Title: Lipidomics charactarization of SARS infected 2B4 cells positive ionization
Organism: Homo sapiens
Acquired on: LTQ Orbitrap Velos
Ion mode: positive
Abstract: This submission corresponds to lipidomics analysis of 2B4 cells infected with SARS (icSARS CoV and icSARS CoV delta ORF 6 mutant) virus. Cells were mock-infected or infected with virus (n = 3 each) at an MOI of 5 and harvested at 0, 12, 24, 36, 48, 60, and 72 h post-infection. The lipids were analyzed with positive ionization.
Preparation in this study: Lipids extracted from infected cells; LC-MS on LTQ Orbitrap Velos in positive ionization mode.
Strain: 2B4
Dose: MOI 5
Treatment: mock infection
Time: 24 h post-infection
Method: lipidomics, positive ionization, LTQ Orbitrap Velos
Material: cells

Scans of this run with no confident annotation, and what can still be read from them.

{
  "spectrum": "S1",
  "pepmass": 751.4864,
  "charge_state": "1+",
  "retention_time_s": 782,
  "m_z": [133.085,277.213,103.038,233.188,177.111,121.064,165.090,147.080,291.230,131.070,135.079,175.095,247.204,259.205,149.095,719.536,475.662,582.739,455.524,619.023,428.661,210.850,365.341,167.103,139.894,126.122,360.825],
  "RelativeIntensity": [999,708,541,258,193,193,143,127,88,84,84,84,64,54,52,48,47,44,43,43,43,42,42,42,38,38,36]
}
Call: Candidate ion formulas, none certain: C49H67O6+ (83% of fragment height). Fragments with one fitting formula: 135.079 C9H11O+, 133.085 C6H13O3+, 131.070 C6H11O3+, 121.064 C8H9O+, 103.038 C4H7O3+.

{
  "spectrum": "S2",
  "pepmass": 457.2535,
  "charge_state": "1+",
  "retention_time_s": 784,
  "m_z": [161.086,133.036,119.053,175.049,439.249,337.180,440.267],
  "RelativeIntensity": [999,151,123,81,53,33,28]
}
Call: Ion formula probably C27H37O6+. A better scan would help confirm this. Much of the strong signal is not assigned to this ion.

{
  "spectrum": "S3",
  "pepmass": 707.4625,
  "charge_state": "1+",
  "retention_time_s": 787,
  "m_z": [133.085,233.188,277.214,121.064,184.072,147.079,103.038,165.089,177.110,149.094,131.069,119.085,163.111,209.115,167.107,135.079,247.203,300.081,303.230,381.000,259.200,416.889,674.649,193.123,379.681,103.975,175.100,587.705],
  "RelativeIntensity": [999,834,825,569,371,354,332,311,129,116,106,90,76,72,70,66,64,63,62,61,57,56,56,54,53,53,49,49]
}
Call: Candidate ion formulas, none certain: C35H67N2O12+ (93% of fragment height). Fragments with one fitting formula: 163.111 C11H15O+, 133.085 C6H13O3+, 121.064 C8H9O+, 119.085 C9H11+, 103.038 C4H7O3+.

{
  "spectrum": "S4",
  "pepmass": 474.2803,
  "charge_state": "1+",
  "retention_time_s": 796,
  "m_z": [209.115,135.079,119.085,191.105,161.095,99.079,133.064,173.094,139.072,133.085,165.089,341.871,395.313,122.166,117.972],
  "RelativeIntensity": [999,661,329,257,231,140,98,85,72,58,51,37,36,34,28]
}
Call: Ion C27H40NO6+, likely [M+NH4]+ of C27H36O6; structure open. Class: Benzene and substituted derivatives.
Peak formulas, by exact mass: 99.079: C6H11O+ | 119.085: C9H11+ | 133.064: C9H9O+ | 135.079: C9H11O+ | 161.095: C11H13O+ | 165.089: C10H13O2+ | 173.094: C12H13O+ | 191.105: C12H15O2+ | 209.115: C12H17O3+

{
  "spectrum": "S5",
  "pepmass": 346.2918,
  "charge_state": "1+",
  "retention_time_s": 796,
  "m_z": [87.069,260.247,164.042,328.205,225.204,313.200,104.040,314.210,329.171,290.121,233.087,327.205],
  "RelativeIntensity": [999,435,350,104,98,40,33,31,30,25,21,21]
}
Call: The ion is C19H40NO4+. A better scan would help confirm this.

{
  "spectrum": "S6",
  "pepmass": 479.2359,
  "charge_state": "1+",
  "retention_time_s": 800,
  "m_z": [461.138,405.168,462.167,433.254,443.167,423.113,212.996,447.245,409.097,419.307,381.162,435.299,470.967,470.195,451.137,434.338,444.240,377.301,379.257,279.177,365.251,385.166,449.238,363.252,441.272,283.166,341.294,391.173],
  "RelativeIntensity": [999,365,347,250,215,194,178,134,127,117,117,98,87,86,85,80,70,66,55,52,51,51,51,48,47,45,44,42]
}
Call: Ion formula probably C27H36NaO6+.

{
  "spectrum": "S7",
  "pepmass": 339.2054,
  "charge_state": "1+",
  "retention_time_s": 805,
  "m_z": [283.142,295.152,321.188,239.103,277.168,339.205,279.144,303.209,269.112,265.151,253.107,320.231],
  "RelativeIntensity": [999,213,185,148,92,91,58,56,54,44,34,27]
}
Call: Candidate ion formulas, none certain: C21H27N2O2+ (34% of fragment height). Mass differences fit C4H8 to 283.142.

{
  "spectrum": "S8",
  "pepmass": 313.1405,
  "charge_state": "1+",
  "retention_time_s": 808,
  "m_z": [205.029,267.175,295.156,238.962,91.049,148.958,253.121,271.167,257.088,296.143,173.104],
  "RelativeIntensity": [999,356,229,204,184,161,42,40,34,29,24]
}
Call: The ion is C19H21O4+. A better scan would help confirm this. Much of the strong signal is not assigned to this ion.

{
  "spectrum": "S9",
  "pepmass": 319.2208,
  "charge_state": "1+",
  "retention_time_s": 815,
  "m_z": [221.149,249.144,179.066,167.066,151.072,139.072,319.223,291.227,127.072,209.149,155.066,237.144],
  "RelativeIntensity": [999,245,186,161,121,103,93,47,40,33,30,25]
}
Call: Candidate ion formulas, none certain: C18H32NaO3+ (100% of fragment height).

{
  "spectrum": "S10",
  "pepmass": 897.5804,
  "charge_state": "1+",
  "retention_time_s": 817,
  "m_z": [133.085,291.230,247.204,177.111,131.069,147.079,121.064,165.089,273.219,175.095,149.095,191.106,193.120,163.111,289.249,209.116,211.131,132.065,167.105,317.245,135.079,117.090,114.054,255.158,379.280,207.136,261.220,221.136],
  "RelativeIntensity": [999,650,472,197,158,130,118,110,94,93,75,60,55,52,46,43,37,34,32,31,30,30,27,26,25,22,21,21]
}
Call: Fragments with one fitting formula: 163.111 C11H15O+, 149.095 C10H13O+, 133.085 C6H13O3+, 131.069 C6H11O3+, 121.064 C8H9O+.

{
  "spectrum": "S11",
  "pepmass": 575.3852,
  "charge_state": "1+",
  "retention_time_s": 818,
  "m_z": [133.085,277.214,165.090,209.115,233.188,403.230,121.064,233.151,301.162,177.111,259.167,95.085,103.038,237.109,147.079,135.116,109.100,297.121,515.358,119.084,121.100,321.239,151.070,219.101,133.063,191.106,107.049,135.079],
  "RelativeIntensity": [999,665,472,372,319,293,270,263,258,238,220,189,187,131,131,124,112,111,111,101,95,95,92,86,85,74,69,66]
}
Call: Candidate ion formulas, none certain: C29H55N2O9+ (97% of fragment height). Top candidate: [M+NH4]+ of C29H51NO9. Under C29H55N2O9+: assigned ions: 403.230 C20H35O8+, 321.239 C20H33O3+, 301.162 C15H25O6+, 297.121 C17H17N2O3+, 277.214 C18H29O2+, 259.167 C17H23O2+, 237.109 C13H17O4+, 233.188 C16H25O+, 233.151 C15H21O2+, 209.115 C12H17O3+, 191.106 C12H15O2+, 177.111 C8H17O4+, 165.090 C10H13O2+, 151.070 C4H11N2O4+, 147.079 C10H11O+, 135.116 C10H15+, 135.079 C9H11O+, 133.085 C6H13O3+, 133.063 C9H9O+, 121.100 C9H13+, 121.064 C8H9O+, 119.084 C9H11+, 109.100 C8H13+, 107.049 C7H7O+, 103.038 C4H7O3+, 95.085 C7H11+.

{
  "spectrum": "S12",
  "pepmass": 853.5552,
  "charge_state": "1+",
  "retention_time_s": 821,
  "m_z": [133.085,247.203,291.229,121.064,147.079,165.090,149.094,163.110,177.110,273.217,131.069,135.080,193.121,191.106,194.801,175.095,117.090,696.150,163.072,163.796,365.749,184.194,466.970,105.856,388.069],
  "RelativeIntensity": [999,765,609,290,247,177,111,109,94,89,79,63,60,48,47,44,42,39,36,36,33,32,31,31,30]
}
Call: Fragments with one fitting formula: 135.080 C9H11O+, 133.085 C6H13O3+, 121.064 C8H9O+.

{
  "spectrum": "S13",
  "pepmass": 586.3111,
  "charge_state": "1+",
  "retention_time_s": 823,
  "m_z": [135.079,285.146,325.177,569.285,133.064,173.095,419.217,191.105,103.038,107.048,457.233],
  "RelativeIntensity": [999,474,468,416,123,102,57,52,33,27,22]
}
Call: Tentatively CC(C)(c1ccc(O)cc1)c1ccc(OCC(O)COc2ccc(C(C)(C)c3ccc(OCC4CO4)cc3)cc2)cc1 or a related isomer (C36H40O6, [M+NH4]+).
Peak formulas, by exact mass: 133.064: C9H9O+ | 135.079: C9H11O+ | 173.095: C12H13O+ | 191.105: C12H15O2+ | 285.146: C18H21O3+ | 325.177: C21H25O3+ | 419.217: C27H31O4+ | 569.285: C36H41O6+ (NH3 lost)
Candidates for C36H40O6 [M+NH4]+, with the chance of each: CC(C)(c1ccc(O)cc1)c1ccc(OCC(O)COc2ccc(C(C)(C)c3ccc(OCC4CO4)cc3)cc2)cc1, p=22% | CC1(C)c2ccc(cc2)OCC(O)COc2ccc(cc2)C(C)(C)c2ccc(cc2)OCC(O)COc2ccc1cc2, p=22% | other, p=56%

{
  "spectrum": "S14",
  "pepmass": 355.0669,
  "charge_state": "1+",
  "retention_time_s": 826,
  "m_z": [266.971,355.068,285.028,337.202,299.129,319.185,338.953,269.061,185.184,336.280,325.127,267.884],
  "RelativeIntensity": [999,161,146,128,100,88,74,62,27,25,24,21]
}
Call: Reads as siloxane background ion. A better scan would help confirm this.

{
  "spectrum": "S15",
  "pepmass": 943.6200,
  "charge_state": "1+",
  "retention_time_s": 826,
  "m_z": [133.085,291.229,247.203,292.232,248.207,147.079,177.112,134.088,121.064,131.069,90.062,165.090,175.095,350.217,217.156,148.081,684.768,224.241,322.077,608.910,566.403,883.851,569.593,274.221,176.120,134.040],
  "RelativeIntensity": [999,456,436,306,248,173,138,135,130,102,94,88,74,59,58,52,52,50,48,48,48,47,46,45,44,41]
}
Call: Fragments with one fitting formula: 131.069 C6H11O3+, 121.064 C8H9O+.
